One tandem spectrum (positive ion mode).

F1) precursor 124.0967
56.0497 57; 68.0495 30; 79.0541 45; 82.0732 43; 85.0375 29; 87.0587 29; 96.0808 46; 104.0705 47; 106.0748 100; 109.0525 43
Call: Tentative composition C4H14NO3+. This ion alone may not settle the call. Observed at 13.0 min.

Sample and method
Instrument: Q Exactive HF
Setting: river, Luxembourg monitoring
Extract: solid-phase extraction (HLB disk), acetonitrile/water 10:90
Material: river surface water
Method: LC-HRMS Q Exactive HF, positive mode
Title: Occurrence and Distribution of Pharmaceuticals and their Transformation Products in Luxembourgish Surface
